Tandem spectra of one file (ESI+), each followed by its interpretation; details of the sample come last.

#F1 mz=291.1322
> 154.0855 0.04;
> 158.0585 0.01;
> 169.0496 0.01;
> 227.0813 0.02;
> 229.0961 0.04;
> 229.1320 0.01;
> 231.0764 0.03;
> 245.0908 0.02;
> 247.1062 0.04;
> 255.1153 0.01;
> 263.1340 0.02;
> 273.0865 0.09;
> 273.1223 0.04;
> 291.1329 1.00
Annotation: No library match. Formula: undetermined. Fragments with one fitting formula: 154.0855 C8H12NO2+. Retention 1.5 min.

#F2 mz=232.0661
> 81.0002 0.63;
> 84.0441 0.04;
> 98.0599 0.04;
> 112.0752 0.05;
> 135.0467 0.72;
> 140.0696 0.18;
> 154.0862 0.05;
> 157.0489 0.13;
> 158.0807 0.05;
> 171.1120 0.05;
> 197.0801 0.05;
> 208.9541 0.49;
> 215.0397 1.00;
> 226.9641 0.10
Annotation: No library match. Formula: undetermined. Retention 1.6 min.

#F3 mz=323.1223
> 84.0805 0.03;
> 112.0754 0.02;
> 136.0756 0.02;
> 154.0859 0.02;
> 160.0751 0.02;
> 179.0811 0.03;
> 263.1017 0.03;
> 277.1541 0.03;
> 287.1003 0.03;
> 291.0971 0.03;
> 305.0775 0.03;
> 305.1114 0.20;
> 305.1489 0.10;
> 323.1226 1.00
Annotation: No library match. Formula: undetermined. Fragments with one fitting formula: 154.0859 C8H12NO2+, 136.0756 C8H10NO+, 112.0754 C6H10NO+, 84.0805 C5H10N+. Commonly read as 84.0805 (lysine or pipecolate immonium), though other structures fit. Retention 1.6 min.

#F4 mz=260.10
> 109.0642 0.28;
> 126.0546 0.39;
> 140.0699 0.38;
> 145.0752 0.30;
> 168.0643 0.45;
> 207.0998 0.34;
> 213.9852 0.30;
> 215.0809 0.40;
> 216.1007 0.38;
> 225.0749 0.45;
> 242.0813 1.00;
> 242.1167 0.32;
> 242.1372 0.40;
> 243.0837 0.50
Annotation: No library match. Formula: undetermined. Fragments with one fitting formula: 145.0752 C9H9N2+, 140.0699 C7H10NO2+, 126.0546 C6H8NO2+, 109.0642 C7H9O+. Retention 1.6 min.

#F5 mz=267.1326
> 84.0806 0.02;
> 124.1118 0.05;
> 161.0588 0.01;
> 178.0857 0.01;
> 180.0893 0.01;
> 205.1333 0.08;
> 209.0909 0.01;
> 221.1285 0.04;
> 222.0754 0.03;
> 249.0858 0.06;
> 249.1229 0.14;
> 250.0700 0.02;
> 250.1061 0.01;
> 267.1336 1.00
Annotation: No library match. Formula: undetermined. Fragments with one fitting formula: 124.1118 C8H14N+, 84.0806 C5H10N+. Commonly read as 84.0806 (lysine or pipecolate immonium), though other structures fit. Retention 1.7 min.

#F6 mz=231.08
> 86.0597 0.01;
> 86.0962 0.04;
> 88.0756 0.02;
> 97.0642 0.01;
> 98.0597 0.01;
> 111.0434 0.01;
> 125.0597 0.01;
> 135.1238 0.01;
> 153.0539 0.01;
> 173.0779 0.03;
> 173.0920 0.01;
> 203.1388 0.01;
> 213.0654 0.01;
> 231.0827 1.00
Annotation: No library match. Formula: undetermined. Fragments with one fitting formula: 173.0920 C7H13N2O3+, 153.0539 C8H9O3+, 125.0597 C7H9O2+, 111.0434 C6H7O2+, 98.0597 C5H8NO+, 97.0642 C6H9O+, 88.0756 C4H10NO+, 86.0962 C5H12N+, 86.0597 C4H8NO+. Commonly read as 86.0962 (leucine or isoleucine immonium), though other structures fit. Retention 1.7 min.

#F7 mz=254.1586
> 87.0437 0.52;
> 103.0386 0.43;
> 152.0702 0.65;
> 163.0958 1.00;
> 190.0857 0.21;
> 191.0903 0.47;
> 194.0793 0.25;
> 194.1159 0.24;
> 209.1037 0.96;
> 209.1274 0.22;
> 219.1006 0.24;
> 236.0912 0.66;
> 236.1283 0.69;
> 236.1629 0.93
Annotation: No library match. Formula: undetermined. Fragments with one fitting formula: 163.0958 C7H15O4+. Retention 1.8 min.

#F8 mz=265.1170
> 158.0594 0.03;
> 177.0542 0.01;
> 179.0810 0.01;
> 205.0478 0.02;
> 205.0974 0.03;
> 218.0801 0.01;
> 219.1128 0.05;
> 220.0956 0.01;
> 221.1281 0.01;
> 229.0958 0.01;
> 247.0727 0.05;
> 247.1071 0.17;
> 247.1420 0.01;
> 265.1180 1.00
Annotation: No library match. Formula: undetermined. Retention 1.8 min.

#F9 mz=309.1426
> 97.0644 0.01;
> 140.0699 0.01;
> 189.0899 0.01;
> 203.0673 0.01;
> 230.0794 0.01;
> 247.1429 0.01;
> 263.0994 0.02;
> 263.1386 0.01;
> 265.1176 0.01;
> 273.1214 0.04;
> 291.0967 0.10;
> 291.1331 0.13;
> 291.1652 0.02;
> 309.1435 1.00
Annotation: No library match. Formula: undetermined. Fragments with one fitting formula: 140.0699 C7H10NO2+, 97.0644 C6H9O+. Retention 1.9 min.

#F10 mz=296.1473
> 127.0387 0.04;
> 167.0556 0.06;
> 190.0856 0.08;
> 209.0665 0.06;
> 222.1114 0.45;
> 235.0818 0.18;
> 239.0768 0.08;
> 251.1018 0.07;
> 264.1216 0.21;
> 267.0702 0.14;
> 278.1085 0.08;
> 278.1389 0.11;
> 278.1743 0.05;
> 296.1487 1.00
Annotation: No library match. Formula: undetermined. Fragments with one fitting formula: 167.0556 C6H7N4O2+, 127.0387 C6H7O3+. Retention 1.9 min.

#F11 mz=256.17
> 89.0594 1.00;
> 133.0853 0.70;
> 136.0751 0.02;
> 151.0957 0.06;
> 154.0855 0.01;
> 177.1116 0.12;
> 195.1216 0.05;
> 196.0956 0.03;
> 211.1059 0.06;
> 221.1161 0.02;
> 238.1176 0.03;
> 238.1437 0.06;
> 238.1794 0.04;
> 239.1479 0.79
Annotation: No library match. Formula: undetermined. Retention 1.9 min.

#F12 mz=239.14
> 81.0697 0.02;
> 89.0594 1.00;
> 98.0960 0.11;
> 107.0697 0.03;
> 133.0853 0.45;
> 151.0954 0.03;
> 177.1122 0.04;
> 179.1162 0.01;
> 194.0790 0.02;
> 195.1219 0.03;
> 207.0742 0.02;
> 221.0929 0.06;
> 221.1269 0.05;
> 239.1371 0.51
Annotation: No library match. Formula: undetermined. Fragments with one fitting formula: 133.0853 C6H13O3+, 98.0960 C6H12N+, 89.0594 C4H9O2+. Commonly read as 133.0853 (polyethylene glycol unit), 89.0594 (polyethylene glycol unit), though other structures fit. Retention 2.0 min.

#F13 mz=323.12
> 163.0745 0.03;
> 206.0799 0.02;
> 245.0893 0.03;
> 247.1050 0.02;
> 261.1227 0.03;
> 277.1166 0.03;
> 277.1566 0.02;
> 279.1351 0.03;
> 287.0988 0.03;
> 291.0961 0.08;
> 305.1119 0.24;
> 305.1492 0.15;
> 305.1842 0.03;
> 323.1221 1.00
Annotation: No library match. Formula: undetermined. Retention 2.1 min.

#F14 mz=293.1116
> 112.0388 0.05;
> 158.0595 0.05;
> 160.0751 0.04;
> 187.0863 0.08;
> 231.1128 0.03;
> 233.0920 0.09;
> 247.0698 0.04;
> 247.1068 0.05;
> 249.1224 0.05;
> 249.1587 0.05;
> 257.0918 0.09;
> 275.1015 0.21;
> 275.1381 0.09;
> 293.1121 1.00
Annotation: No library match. Formula: undetermined. Fragments with one fitting formula: 112.0388 C5H6NO2+. Retention 2.1 min.

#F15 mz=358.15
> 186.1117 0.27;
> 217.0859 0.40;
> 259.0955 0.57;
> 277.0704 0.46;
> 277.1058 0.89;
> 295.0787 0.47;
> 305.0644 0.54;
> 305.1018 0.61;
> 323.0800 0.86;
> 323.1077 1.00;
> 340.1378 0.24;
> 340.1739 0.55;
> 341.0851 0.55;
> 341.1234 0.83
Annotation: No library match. Formula: undetermined. Retention 2.1 min.

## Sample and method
Source given for the study: environmental samples
Mass spectrometer: Q Exactive
This injection: material: soil dissolved organic matter; setting: Amazon rain-forest soil; method: C18 reverse phase, positive mode, Q Exactive; extract: solid phase extraction (PPL), methanol
Project: Soil DOM
MassIVE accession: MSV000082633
